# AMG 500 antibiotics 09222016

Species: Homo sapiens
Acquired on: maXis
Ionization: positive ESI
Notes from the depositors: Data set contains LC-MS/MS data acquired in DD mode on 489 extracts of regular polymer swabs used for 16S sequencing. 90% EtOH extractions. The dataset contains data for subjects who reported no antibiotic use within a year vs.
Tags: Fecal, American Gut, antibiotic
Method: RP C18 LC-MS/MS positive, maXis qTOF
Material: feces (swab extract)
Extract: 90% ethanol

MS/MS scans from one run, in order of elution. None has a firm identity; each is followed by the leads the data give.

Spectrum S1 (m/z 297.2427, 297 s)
**++++, > 50 %** 95.085 [C7H11+], 109.101 [C8H13+], 183.140, 251.238 [C17H31O+ (CH2O2 lost)], 279.232 [C18H31O2+ (H2O lost)]
**+++, 20–50 %** 81.070 [C6H9+], 93.069, 97.066 [C6H9O+], 123.078, 155.135, 169.122 [C10H17O2+], 280.236
**++, 5–20 %** 77.039 [C6H5+], 89.059, 97.106, 99.084, 105.071 [C8H9+], 117.073, 121.067, 121.107, 127.111 [C8H15O+], 141.124, 147.114, 149.132 [C11H17+], 151.147, 153.125, 155.111, 169.160 [C11H21O+], 179.179 [C13H23+], 183.179, 210.146, 233.225 [C17H29+ (CH2O2 + H2O lost)], 237.186 [C15H25O2+ (C3H8O lost)], 252.248, 261.216, 281.237
Ion formula C18H33O3+; adduct and structure open. (p = 0.99)

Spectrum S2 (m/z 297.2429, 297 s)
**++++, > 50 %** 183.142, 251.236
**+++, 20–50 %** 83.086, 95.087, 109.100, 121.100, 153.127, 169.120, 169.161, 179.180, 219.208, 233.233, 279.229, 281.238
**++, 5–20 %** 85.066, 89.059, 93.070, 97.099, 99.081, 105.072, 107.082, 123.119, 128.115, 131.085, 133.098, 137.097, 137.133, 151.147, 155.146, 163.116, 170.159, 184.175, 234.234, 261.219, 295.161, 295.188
Ion formula C18H33O3+; adduct and structure open. This scan alone may not settle the call.

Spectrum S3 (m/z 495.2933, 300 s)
**++++, > 50 %** 495.294 [C25H44NaO8+ precursor]
**+++, 20–50 %** 435.272 [C23H40NaO6+ (C2H4O2 lost)]
**++, 5–20 %** 101.060 [C5H9O2+], 133.085 [C6H13O3+], 255.233 [C16H31O2+], 493.312
**+, ≤ 5 %** 81.070 [C6H9+], 81.960, 85.101 [C6H13+], 89.059, 90.066, 93.073, 95.086 [C7H11+], 105.074, 107.088, 109.099, 135.117 [C10H15+], 137.133 [C10H17+], 149.128, 151.112 [C10H15O+], 163.155, 171.135, 195.125, 225.180, 227.204, 233.228 [C17H29+], 255.199, 256.205, 256.231, 315.223, 317.275, 325.275 [C20H37O3+], 375.247, 376.248, 436.271, 493.276
Best ion formula, uncertain: C25H44NaO8+. (p = 0.63)

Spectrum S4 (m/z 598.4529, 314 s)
**++++, > 50 %** 255.232 [C16H31O2+]
**++, 5–20 %** 256.235, 299.258 [C18H35O3+], 581.426 [C30H61O10+ (NH3 lost)], 598.453 [C30H64NO10+ precursor]
**+, ≤ 5 %** 89.060, 133.086 [C6H13O3+], 177.112
[M+NH4]+ of C30H60O10; probably CCCCCCCCCCCCCC(=O)OCCOCCOCCOCCOCCOCCOCCOCCO or a near isomer. Class: Fatty Acyls. (p = 0.74).
Candidates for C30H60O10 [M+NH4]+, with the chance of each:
CCCCCCCCCCCCCC(=O)OCCOCCOCCOCCOCCOCCOCCOCCO, p=74%
not listed, p=26%

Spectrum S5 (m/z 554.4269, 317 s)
**++++, > 50 %** 255.232 [C16H31O2+]
**++, 5–20 %** 256.236, 537.401 [C28H57O9+ (NH3 lost)]
**+, ≤ 5 %** 89.060, 133.085, 177.113, 227.201, 554.425 [C28H60NO9+ precursor]
[M+NH4]+ of C28H56O9; probably CCCCCCCCCCCCCC(=O)OCCOCCOCCOCCOCCOCCOCCO or a near isomer. Class: Fatty Acyls. (p = 0.74).
Candidates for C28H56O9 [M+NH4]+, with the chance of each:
CCCCCCCCCCCCCC(=O)OCCOCCOCCOCCOCCOCCOCCO, p=74%
not listed, p=26%

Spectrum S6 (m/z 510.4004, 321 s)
**++++, > 50 %** 255.232 [C16H31O2+]
**++, 5–20 %** 227.202 [C14H27O2+], 256.236
**+, ≤ 5 %** 89.060, 133.086, 228.204, 493.381
[M+NH4]+ of C26H52O8; a weak lead is CCCCCCCCCCCCCC(=O)OCCOCCOCCOCCOCCOCCO or something close to it. Class: Fatty Acyls. (p = 0.58).
Candidates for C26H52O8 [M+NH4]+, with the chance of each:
CCCCCCCCCCCCCC(=O)OCCOCCOCCOCCOCCOCCO, p=58%
not listed, p=42%

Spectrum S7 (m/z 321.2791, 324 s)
**++++, > 50 %** 321.279 [C21H37O2+ precursor]
**++, 5–20 %** 81.069 [C6H9+], 83.087, 87.045 [C4H7O2+], 93.069, 95.085 [C7H11+], 107.086 [C8H11+], 109.102 [C8H13+], 119.085 [C9H11+], 123.117 [C9H15+], 147.119, 303.269 [C21H35O+ (H2O lost)]
**+, ≤ 5 %** 79.053, 81.034 [C5H5O+], 86.106, 89.059, 91.055 [C7H7+], 105.043, 105.069, 108.088, 110.109, 111.120, 113.061, 121.100 [C9H13+], 125.133 [C9H17+], 131.083, 133.103, 135.079, 135.118 [C10H15+], 137.131, 145.107, 150.139, 161.131, 191.180 [C14H23+], 245.224, 304.289
C21H37O2+; most likely C21H36O2 as [M+H]+. No structure assigned. (p = 0.79)

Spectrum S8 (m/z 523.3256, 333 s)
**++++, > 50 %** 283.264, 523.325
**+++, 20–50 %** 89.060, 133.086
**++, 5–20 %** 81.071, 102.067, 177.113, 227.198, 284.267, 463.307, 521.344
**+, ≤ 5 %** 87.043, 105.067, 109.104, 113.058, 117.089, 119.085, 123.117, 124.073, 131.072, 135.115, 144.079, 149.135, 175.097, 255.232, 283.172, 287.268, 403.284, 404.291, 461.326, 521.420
Fragments with one fitting formula: 89.060 C4H9O2+, 81.071 C6H9+. Commonly read as 89.060 (polyethylene glycol unit), though other structures fit. No confident formula. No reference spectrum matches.
